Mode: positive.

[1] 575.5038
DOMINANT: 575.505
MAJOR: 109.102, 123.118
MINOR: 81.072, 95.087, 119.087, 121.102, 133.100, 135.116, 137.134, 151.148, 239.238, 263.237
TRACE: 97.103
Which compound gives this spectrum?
Tentative composition C37H67O4+. Eluted at 11.5 min.
Peak assignments: 95.087: C7H11+; 109.102: C8H13+; 119.087: C9H11+; 121.102: C9H13+; 123.118: C9H15+; 151.148: C11H19+; 239.238: C16H31O+; 263.237: C18H31O+; 575.505: C37H67O4+ precursor

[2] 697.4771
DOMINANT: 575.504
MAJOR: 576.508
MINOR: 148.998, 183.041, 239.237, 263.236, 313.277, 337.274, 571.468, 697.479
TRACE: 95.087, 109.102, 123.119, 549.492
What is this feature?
Tentative composition C37H71NaO8P+. This scan alone may not settle the call. Eluted at 11.5 min.
Structure candidates for C37H71O8P [M+Na]+, most likely first: 25% CCCCCCC=CCCCCCCCC(=O)OC(COC(=O)CCCCCCCCCCCCCCC)COP(=O)(O)OCC; 3% CCCCCCCCC=CCCCCCCCC(=O)OC(COC(=O)CCCCCCCCCCCCC)COP(=O)(O)OCC; 72% other
Peak assignments: 148.998: C2H7NaO4P+; 239.237: C16H31O+; 337.274: C21H37O3+; 575.504: C35H68NaO4+; 697.479: C37H71NaO8P+ precursor

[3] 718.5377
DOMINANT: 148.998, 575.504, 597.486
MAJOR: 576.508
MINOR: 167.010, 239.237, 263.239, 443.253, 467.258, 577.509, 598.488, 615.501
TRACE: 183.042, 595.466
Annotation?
The ion is C39H77NO8P+. Eluted at 11.6 min.
Peak assignments: 167.010: C4H8O5P+; 239.237: C16H31O+; 575.504: C37H67O4+; 597.486: C32H70O7P+; 615.501: C39H67O5+

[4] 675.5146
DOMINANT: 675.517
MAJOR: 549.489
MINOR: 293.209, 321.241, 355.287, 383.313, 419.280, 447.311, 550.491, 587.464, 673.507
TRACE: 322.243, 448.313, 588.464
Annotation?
Unassigned. Eluted at 11.6 min.

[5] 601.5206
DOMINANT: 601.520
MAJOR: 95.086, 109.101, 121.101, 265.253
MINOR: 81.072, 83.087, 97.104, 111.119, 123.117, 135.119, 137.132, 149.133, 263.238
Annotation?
Tentative composition C39H69O4+. The call may need more than this one scan. Eluted at 11.6 min.
Peak assignments: 83.087: C6H11+; 95.086: C7H11+; 109.101: C8H13+; 121.101: C9H13+; 123.117: C9H15+; 137.132: C10H17+; 149.133: C11H17+; 263.238: C18H31O+; 265.253: C18H33O+; 601.520: C39H69O4+ precursor

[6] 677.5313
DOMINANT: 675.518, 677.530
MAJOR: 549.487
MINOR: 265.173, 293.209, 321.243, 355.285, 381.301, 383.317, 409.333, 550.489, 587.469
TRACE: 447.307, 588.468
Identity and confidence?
Tentative composition C39H74NaO7+. Eluted at 11.7 min.

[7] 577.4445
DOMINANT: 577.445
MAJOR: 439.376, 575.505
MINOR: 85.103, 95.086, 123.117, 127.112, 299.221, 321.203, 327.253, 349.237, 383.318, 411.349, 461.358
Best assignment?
C33H62NaO6+; most likely C33H62O6 as [M+Na]+. No structure assigned. Eluted at 11.7 min.

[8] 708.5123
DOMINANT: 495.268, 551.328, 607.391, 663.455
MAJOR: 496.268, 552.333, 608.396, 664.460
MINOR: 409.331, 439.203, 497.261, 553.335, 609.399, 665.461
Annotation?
Mass differences fit C2H7N to 663.455. Formula candidates: C44H71NO4P+ (50% of fragment height). Eluted at 11.8 min.

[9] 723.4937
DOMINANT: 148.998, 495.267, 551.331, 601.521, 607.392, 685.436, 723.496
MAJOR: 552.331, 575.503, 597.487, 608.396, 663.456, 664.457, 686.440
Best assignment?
Tentative composition C39H73NaO8P+. This scan alone may not settle the call. Eluted at 11.8 min.

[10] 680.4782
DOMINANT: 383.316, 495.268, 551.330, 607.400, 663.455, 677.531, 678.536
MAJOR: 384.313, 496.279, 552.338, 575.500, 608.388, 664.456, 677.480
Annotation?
Tentative composition C42H67NO4P+. Eluted at 11.8 min.

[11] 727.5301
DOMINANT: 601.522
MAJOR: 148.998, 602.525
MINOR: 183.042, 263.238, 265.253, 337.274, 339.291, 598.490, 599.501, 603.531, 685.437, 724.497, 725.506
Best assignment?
[M+H]+ of C41H75O8P; a weak lead is CCCCCC=CCC=CCCCCCCCC(=O)OC(COC(=O)CCCCCCCC=CCCCCCCCC)COP(=O)(O)OCC or something close to it. Eluted at 11.8 min.
Structure candidates for C41H75O8P [M+H]+, most likely first: 60% CCCCCC=CCC=CCCCCCCCC(=O)OC(COC(=O)CCCCCCCC=CCCCCCCCC)COP(=O)(O)OCC; 4% CCCCCC=CCC=CCCCCCCCCCC(=O)OC(COC(=O)CCCCCCCC=CCCCCCC)COP(=O)(O)OCC; 36% other
Peak assignments: 183.042: C5H12O5P+; 263.238: C18H31O+; 265.253: C18H33O+; 337.274: C21H37O3+; 339.291: C21H39O3+; 601.522: C39H69O4+

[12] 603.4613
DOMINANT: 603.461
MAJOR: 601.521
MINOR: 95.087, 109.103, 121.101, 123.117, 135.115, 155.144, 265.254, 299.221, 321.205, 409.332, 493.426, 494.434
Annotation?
Tentative composition C35H64NaO6+. Likely class: Glycerolipids. This scan alone may not settle the call. Eluted at 11.8 min.
Peak assignments: 121.101: C9H13+; 123.117: C9H15+; 155.144: C10H19O+; 265.254: C18H33O+; 299.221: C15H32NaO4+; 321.205: C17H30NaO4+; 409.332: C25H45O4+; 493.426: C31H57O4+; 603.461: C35H64NaO6+ precursor

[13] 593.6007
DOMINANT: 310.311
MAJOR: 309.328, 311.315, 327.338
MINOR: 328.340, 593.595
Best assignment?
Likely CCCCCCCCCCCCCCCCCC(=O)NCCNC(=O)CCCCCCCCCCCCCCCCC or a close isomer (C38H76N2O2, [M+H]+). Likely class: Fatty Acyls. Eluted at 11.9 min.
Structure candidates for C38H76N2O2 [M+H]+, most likely first: 75% CCCCCCCCCCCCCCCCCC(=O)NCCNC(=O)CCCCCCCCCCCCCCCCC; 25% other
Peak assignments: 309.328: C20H41N2+; 310.311: C20H40NO+; 327.338: C20H43N2O+; 593.595: C38H77N2O2+ precursor

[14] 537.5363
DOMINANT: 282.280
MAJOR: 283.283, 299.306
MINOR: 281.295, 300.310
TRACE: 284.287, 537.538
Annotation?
[M+H]+ of C34H68N2O2; a weak lead is N-[2-(hexadecanoylamino)ethyl]hexadecanamide, CCCCCCCCCCCCCCCC(=O)NCCNC(=O)CCCCCCCCCCCCCCC or something close to it. Likely class: Fatty Acyls. Eluted at 12.0 min.
Structure candidates for C34H68N2O2 [M+H]+, most likely first: 68% N-[2-(hexadecanoylamino)ethyl]hexadecanamide, CCCCCCCCCCCCCCCC(=O)NCCNC(=O)CCCCCCCCCCCCCCC; 32% other
Peak assignments: 281.295: C18H37N2+; 282.280: C18H36NO+; 299.306: C18H39N2O+; 537.538: C34H69N2O2+ precursor

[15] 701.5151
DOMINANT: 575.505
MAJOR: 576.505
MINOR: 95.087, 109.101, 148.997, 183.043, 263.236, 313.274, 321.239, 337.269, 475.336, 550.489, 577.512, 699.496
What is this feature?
[M+H]+ of C39H73O8P; a weak lead is 1-palmitoyl-2-linoleoyl-glycero-3-phosphoethanol, CCCCCC=CCC=CCCCCCCCC(=O)OC(COC(=O)CCCCCCCCCCCCCCC)COP(=O)(O)OCC or something close to it. Eluted at 12.1 min.
Structure candidates for C39H73O8P [M+H]+, most likely first: 53% 1-palmitoyl-2-linoleoyl-glycero-3-phosphoethanol, CCCCCC=CCC=CCCCCCCCC(=O)OC(COC(=O)CCCCCCCCCCCCCCC)COP(=O)(O)OCC; 13% CCCCCC=CCC=CCCCCCCCC(=O)OCC(COP(=O)(O)OCC)OC(=O)CCCCCCCCCCCCCCC; 3% CCCCCC=CCC=CCCCCCCCC(=O)OC(COC(=O)C(C)CCCCCCCCCCCCC)COP(=O)(O)OCC; 31% other
Peak assignments: 109.101: C8H13+; 183.043: C5H12O5P+; 313.274: C19H37O3+; 575.505: C37H67O4+

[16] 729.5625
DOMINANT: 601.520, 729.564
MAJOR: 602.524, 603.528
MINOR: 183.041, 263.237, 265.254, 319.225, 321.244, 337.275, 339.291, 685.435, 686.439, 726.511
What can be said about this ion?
Tentative composition C43H78NaO7+. Eluted at 12.2 min.
Peak assignments: 263.237: C18H31O+; 265.254: C18H33O+; 319.225: C18H32NaO3+; 321.244: C20H33O3+; 337.275: C21H37O3+; 339.291: C21H39O3+; 729.564: C43H78NaO7+ precursor

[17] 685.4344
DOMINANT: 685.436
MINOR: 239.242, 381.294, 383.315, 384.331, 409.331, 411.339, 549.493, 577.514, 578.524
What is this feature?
Reads as siloxane background ion. This scan alone may not settle the call. Eluted at 12.3 min.

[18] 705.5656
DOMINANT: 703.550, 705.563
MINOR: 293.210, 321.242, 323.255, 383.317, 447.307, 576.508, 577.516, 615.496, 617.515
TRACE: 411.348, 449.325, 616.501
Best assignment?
Tentative composition C41H78NaO7+. This scan alone may not settle the call. Eluted at 12.3 min.

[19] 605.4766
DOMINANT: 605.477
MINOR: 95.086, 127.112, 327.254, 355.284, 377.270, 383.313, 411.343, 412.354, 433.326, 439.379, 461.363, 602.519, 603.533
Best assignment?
The ion is C35H66NaO6+. Likely class: Glycerolipids. Eluted at 12.3 min.
Peak assignments: 95.086: C7H11+; 127.112: C8H15O+; 327.254: C19H35O4+; 355.284: C21H39O4+; 383.313: C21H44NaO4+; 439.379: C27H51O4+; 461.363: C27H50NaO4+; 605.477: C35H66NaO6+ precursor

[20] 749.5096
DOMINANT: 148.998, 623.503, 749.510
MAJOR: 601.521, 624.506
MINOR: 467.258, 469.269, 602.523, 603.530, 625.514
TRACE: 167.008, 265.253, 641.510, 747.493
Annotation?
C41H75NaO8P+; most likely C41H75O8P as [M+Na]+. No structure assigned. Eluted at 12.5 min.
Structure candidates for C41H75O8P [M+Na]+, most likely first: 30% CCCCCC=CCC=CCCCCCCCC(=O)OC(COC(=O)CCCCCCCC=CCCCCCCCC)COP(=O)(O)OCC; 9% CCCCCC=CCC=CCC=CCCCCCCC(=O)OC(COC(=O)CCCCCCCCCCCCCCC)COP(=O)(O)OCC; 61% other
Peak assignments: 148.998: C2H7NaO4P+; 467.258: C25H40O6P+; 469.269: C23H43NaO6P+; 601.521: C39H69O4+; 749.510: C41H75NaO8P+ precursor

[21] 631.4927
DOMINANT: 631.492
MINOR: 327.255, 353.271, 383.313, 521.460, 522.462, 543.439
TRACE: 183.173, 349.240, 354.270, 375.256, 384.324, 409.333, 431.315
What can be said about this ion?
Tentative composition C37H68NaO6+. This scan alone may not settle the call. Eluted at 12.5 min.
Peak assignments: 353.271: C21H37O4+; 383.313: C21H44NaO4+; 409.333: C25H45O4+; 431.315: C25H44NaO4+; 543.439: C33H60NaO4+ (C4H8O2 lost); 631.492: C37H68NaO6+ precursor

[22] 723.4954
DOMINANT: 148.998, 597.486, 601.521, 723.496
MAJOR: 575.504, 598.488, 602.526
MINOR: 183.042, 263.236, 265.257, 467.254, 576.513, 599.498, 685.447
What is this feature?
Tentative composition C39H73NaO8P+. Likely class: Glycerophospholipids. Eluted at 12.6 min.
Peak assignments: 148.998: C2H7NaO4P+; 263.236: C16H32NaO+; 467.254: C23H41NaO6P+; 723.496: C39H73NaO8P+ precursor

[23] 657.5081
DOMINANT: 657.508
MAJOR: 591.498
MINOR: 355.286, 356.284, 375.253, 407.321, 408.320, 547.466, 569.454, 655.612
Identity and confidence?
C39H70NaO6+; most likely C39H70O6 as [M+Na]+. No structure assigned. Eluted at 12.6 min.
Peak assignments: 355.286: C21H39O4+; 375.253: C23H35O4+; 569.454: C35H62NaO4+ (C4H8O2 lost); 657.508: C39H70NaO6+ precursor

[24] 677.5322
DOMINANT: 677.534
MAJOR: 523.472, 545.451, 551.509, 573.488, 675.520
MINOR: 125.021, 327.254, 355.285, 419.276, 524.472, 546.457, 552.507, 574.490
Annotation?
Tentative composition C39H74NaO7+. Eluted at 12.7 min.

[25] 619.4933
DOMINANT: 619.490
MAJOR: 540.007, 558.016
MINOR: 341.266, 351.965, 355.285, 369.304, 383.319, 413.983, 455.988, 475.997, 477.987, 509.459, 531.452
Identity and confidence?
The ion is C36H68NaO6+. Eluted at 12.9 min.

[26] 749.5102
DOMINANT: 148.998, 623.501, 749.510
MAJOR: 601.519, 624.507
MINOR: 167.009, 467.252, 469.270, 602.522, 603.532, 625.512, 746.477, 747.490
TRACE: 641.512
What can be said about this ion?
C41H75NaO8P+; most likely C41H75O8P as [M+Na]+. No structure assigned. Eluted at 13.0 min.
Structure candidates for C41H75O8P [M+Na]+, most likely first: 30% CCCCCC=CCC=CCCCCCCCC(=O)OC(COC(=O)CCCCCCCC=CCCCCCCCC)COP(=O)(O)OCC; 9% CCCCCC=CCC=CCC=CCCCCCCC(=O)OC(COC(=O)CCCCCCCCCCCCCCC)COP(=O)(O)OCC; 61% other
Peak assignments: 148.998: C2H7NaO4P+; 167.009: C2H9NaO5P+; 469.270: C23H43NaO6P+; 603.532: C37H72NaO4+; 749.510: C41H75NaO8P+ precursor

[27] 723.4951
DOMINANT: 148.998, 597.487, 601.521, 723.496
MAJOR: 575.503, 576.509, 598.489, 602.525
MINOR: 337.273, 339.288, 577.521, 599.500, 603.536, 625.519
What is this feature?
Tentative composition C39H73NaO8P+. Likely class: Glycerophospholipids. Eluted at 13.1 min.
Peak assignments: 148.998: C2H7NaO4P+; 337.273: C21H37O3+; 339.288: C19H40NaO3+; 577.521: C37H69O4+; 625.519: C39H70NaO4+ (H3PO4 lost); 723.496: C39H73NaO8P+ precursor

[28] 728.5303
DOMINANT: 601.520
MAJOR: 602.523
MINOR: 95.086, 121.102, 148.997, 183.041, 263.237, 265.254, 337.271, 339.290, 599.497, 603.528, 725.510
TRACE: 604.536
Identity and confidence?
[M+H]+ of C41H75O8P; a weak lead is CCCCCC=CCC=CCCCCCCCC(=O)OC(COC(=O)CCCCCCCC=CCCCCCCCC)COP(=O)(O)OCC or something close to it. What was isolated is the M+1 isotope of that ion. Eluted at 13.1 min.

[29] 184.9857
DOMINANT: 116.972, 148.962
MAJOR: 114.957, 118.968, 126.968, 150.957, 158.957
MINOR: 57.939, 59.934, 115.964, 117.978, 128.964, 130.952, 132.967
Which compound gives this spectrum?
Reads as inorganic or metal-containing ion. Eluted at 13.2 min.

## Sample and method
Source given for the study: food metagenome
MS platform: maXis
Preparation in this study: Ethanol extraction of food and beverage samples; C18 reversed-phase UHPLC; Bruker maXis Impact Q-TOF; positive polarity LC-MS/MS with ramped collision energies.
This injection: extract: ethanol; material: food and beverage; method: C18 RP-UHPLC, Bruker maXis Impact Q-TOF, positive mode LC-MS/MS
Title: Global Foodomics dataset 3500
Tags: food
